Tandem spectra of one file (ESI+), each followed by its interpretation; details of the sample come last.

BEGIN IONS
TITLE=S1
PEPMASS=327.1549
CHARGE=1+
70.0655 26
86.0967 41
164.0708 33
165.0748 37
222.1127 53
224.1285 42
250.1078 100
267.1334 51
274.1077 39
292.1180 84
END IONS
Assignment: Ion formula probably C15H23N2O6+. RT = 2.8 min.
Annotated peaks: m/z 292.1180 C15H18NO5+; m/z 274.1077 C15H16NO4+; m/z 267.1334 C13H19N2O4+; m/z 250.1078 C13H16NO4+; m/z 224.1285 C12H18NO3+; m/z 222.1127 C12H16NO3+; m/z 164.0708 C9H10NO2+; m/z 86.0967 C5H12N+; m/z 70.0655 C4H8N+

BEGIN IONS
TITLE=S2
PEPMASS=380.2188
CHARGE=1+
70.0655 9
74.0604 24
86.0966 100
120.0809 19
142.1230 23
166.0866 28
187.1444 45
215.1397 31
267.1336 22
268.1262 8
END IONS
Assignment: Tentatively Thr-Ile-Phe, CCC(C)C(NC(=O)C(N)C(C)O)C(=O)NC(Cc1ccccc1)C(=O)O or a related isomer (C19H29N3O5, [M+H]+). RT = 2.9 min.
Candidates for C19H29N3O5 [M+H]+, with the chance of each: 0.30 Ile-Thr-Phe, CCC(C)C(N)C(=O)NC(C(=O)NC(Cc1ccccc1)C(=O)O)C(C)O; 0.08 Leu-Thr-Phe, CC(C)CC(N)C(=O)NC(C(=O)NC(Cc1ccccc1)C(=O)O)C(C)O; 0.03 Thr-Ile-Phe, CCC(C)C(NC(=O)C(N)C(C)O)C(=O)NC(Cc1ccccc1)C(=O)O; 0.59 other
Annotated peaks: m/z 267.1336 C13H19N2O4+; m/z 215.1397 C10H19N2O3+; m/z 187.1444 C9H19N2O2+; m/z 166.0866 C9H12NO2+; m/z 142.1230 C8H16NO+; m/z 120.0809 C8H10N+; m/z 86.0966 C5H12N+; m/z 74.0604 C3H8NO+; m/z 70.0655 C4H8N+

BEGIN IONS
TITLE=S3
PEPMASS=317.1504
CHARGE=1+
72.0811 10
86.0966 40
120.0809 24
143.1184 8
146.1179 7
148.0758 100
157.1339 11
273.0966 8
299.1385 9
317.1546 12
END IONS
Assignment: Likely formula C17H20N2O4 ([M+H]+, ion C17H21N2O4+). RT = 2.9 min.
Annotated peaks: m/z 299.1385 C17H19N2O3+; m/z 148.0758 C9H10NO+; m/z 146.1179 C7H16NO2+; m/z 143.1184 C7H15N2O+; m/z 120.0809 C8H10N+; m/z 86.0966 C5H12N+; m/z 72.0811 C4H10N+
